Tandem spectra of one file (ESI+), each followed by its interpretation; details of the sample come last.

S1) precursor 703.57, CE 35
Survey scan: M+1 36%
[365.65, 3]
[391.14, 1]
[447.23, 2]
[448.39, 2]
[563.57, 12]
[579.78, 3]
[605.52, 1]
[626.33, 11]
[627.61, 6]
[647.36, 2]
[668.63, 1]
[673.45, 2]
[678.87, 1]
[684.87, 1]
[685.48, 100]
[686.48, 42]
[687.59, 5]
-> Ion formula probably C39H80N2O6P+. Eluted at 95.4 min.

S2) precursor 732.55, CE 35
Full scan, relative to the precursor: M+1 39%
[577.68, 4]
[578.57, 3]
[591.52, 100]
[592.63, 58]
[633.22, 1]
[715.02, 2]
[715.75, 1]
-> Ion formula probably C40H79NO8P+. This scan alone may not settle the call. Eluted at 95.4 min.

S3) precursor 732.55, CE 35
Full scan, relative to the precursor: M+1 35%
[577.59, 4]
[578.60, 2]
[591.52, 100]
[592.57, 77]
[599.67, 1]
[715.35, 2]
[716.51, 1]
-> Ion formula probably C40H79NO8P+. This scan alone may not settle the call. Eluted at 95.5 min.

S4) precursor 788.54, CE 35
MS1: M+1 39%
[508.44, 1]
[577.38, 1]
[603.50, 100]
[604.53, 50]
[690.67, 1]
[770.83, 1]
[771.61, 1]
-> Ion formula probably C42H79NO10P+. This scan alone may not settle the call. Eluted at 95.5 min.

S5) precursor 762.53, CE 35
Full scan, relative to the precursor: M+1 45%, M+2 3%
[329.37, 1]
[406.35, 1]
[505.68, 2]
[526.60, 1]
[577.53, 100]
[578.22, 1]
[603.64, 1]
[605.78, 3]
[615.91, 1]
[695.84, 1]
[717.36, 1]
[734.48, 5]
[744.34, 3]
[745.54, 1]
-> Composition C40H77NO10P+; not identified further. This scan alone may not settle the call. Eluted at 95.5 min.

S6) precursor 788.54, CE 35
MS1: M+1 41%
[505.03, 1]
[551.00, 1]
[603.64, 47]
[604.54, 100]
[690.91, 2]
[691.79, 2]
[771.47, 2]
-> Ion C42H79NO10P+, likely [M+H]+ of C42H78NO10P; structure open. Eluted at 95.5 min.

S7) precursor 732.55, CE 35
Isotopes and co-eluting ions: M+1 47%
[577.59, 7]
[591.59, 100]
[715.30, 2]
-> Ion formula probably C40H79NO8P+. This scan alone may not settle the call. Eluted at 95.5 min.

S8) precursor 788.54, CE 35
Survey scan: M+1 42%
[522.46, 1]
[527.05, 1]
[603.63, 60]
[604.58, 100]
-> Ion formula probably C42H79NO10P+. This scan alone may not settle the call. Eluted at 95.6 min.

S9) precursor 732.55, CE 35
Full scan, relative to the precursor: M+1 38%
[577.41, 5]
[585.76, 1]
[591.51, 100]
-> Ion formula probably C40H79NO8P+. This scan alone may not settle the call. Eluted at 95.6 min.

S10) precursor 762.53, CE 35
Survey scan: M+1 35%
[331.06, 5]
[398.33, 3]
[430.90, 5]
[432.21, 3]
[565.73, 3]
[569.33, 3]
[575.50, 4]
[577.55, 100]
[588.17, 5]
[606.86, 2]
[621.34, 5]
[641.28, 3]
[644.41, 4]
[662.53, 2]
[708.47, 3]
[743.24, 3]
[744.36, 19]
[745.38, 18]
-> Composition C40H77NO10P+; not identified further. This scan alone may not settle the call. Eluted at 95.6 min.

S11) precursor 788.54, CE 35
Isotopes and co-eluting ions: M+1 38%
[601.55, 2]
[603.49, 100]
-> Ion formula probably C42H79NO10P+. This scan alone may not settle the call. Eluted at 95.6 min.

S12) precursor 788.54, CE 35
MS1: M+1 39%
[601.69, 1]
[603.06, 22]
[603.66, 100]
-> Ion formula probably C42H79NO10P+. This scan alone may not settle the call. Eluted at 95.7 min.

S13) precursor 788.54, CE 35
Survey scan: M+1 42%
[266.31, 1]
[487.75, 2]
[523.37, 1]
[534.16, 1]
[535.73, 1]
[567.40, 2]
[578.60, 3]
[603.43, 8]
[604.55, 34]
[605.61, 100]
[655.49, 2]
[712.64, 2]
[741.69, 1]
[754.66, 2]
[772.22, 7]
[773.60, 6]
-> Ion formula probably C42H79NO10P+. Eluted at 95.7 min.

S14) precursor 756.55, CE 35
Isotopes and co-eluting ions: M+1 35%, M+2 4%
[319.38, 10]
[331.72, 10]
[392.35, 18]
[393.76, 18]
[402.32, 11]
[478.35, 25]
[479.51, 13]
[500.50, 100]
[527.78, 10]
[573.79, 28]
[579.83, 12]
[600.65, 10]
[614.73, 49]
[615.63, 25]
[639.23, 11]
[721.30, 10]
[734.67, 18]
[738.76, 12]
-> Tentatively the lipid PC 34:3 (C42H78NO8P, [M+H]+). Eluted at 95.7 min.

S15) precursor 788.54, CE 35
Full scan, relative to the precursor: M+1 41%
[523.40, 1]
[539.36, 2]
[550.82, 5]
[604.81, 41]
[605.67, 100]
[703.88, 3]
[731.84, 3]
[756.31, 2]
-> Ion formula probably C42H79NO10P+. This scan alone may not settle the call. Eluted at 95.7 min.

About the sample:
Listed for the study as a whole: food metagenome, blank sample
Acquired on: LTQ-FT (Thermo Fisher Scientific)
Sample: food: Bread; organism: food metagenome
Study: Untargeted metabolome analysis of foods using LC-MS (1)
